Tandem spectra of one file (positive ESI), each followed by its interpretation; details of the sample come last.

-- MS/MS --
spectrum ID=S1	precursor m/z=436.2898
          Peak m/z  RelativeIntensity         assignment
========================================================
           81.0706               50.2            C6H9+
          107.0860               35.6           C8H11+
          109.1016               34.7           C8H13+
          119.0859               52.2           C9H11+
          133.1013               33.7          C10H13+
          135.1170               90.5          C10H15+
          143.1068               38.6         C8H15O2+
          147.1169               29.7          C11H15+
          203.1796               94.1          C15H23+
          221.1900              100.0
Call: Ion C21H42NO8+, likely [M+NH4]+ of C21H38O8; structure open. Estimated probability 0.99.

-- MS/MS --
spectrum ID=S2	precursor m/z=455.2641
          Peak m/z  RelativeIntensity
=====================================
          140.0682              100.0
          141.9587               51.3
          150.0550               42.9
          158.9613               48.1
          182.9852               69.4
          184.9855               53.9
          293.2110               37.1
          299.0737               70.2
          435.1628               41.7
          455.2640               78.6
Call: The ion is C24H39O8+. A better scan would help confirm this. Some main peaks are unassigned, so the spectrum may be mixed.

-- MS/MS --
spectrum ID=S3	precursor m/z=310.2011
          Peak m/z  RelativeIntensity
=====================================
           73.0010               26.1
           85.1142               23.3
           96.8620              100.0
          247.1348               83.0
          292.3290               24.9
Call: Tentative composition C17H28NO4+. Some main peaks are unassigned, so the spectrum may be mixed.

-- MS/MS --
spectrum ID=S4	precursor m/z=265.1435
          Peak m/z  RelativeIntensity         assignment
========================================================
           83.0504               13.5           C5H7O+
           96.8587              100.0
           96.8658               42.7
          135.0814               14.6          C9H11O+
          163.0759               13.4        C10H11O2+
          187.1126               24.4         C13H15O+
          201.1290               23.9         C14H17O+
          205.1234               14.6        C13H17O2+
          229.1230               28.5        C15H17O2+
          247.1338               22.8        C15H19O3+
Call: Ion C15H21O4+, likely [M+H]+ of C15H20O4; structure open. Estimated probability 0.79.
Candidates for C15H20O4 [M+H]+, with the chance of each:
- Coronopilin, C=C1C(=O)OC2C1CCC(C)C1(O)CCC(=O)C21C: 10%
- Peruvin, C=C1C(=O)OC2CC(C)C3(O)CCC(=O)C3(C)CC12: 6%
- not listed: 84%

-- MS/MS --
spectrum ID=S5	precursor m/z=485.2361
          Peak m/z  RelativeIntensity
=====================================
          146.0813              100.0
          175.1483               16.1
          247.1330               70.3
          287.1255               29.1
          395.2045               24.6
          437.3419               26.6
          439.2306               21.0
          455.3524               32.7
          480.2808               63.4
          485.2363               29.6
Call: Fragments with one fitting formula: 146.0813 C6H12NO3+. No confident formula. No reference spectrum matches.

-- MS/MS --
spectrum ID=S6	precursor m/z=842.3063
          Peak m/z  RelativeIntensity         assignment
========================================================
          430.1713              100.0      C19H28NO10+
          431.1744               22.1
          432.1764                4.1
          435.1262               22.0        C28H19O5+
          436.1295                4.5
          458.2021                2.3
          460.1812                2.7
Call: Ion C38H52NO20+, likely [2M+NH4]+ of C19H24O10; structure open. This ion alone may not settle the call. Estimated probability 0.84.

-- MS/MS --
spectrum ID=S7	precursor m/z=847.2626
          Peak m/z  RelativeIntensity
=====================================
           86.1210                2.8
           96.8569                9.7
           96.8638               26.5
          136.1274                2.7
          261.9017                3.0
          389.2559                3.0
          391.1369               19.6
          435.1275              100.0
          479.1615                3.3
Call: Ion C38H48NaO20+, likely [2M+Na]+ of C19H24O10; structure open. This ion alone may not settle the call. Estimated probability 0.90.

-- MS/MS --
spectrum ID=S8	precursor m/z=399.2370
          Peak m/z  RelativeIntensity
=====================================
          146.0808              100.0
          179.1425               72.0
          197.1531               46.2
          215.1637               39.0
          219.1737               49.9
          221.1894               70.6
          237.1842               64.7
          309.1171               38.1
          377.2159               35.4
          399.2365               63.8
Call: Mass differences fit C6H10O5 to 237.1842, C6H12O6 to 219.1737. No confident formula. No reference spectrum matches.

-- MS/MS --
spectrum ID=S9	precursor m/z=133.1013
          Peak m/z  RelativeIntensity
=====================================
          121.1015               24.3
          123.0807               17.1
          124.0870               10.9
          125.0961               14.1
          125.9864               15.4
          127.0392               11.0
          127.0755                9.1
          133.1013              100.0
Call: Tentative composition C10H13+.

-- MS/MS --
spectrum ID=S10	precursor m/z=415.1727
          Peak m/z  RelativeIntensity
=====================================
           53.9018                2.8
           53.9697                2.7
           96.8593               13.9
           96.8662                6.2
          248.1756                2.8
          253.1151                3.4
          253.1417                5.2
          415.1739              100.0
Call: Tentative composition C18H32KO8+. This ion alone may not settle the call.

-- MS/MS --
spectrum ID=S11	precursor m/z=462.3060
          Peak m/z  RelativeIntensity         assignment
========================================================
           95.0864               24.5           C7H11+
           96.8629               32.6
          135.1174               25.9          C10H15+
          143.1077               31.7         C8H15O2+
          145.1018               32.7          C11H13+
          161.1331               37.7          C12H17+
          201.1642               51.3          C15H21+
          219.1750              100.0         C15H23O+
          237.1857               55.4        C15H25O2+
          462.3060               54.7 C23H44NO8+ (precursor)
Call: Ion C23H44NO8+, likely [M+NH4]+ of C23H40O8; structure open. Estimated probability 0.89.

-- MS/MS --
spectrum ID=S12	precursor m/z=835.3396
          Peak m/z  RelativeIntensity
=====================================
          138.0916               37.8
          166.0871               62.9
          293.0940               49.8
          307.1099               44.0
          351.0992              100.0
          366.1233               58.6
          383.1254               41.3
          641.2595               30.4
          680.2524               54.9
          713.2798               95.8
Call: No confident formula. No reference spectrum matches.

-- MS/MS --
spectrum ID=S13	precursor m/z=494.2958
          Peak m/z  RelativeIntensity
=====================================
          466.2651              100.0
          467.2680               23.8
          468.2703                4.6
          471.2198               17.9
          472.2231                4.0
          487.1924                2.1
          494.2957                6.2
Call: Mass differences fit C2H4 to 466.2651. Tentative formulas, best first: C23H44NO10+ 0.13. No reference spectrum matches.

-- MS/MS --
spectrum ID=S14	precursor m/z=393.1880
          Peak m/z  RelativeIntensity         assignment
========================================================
           87.1193                0.7
           96.8614                2.0
          162.9499                0.7
          203.0529               27.9       C6H12NaO6+
          213.1254                4.6       C13H18NaO+
          265.9817                0.7
          274.1161                0.7
          339.1645                0.7
          367.3636                0.8
          393.1890              100.0 C19H30NaO7+ (precursor)
Call: Tentative composition C19H30NaO7+. Estimated probability 0.64.

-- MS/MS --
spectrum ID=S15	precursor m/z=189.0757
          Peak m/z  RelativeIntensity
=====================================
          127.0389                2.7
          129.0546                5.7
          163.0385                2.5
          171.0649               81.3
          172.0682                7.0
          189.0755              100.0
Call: The ion is C8H13O5+. A better scan would help confirm this.
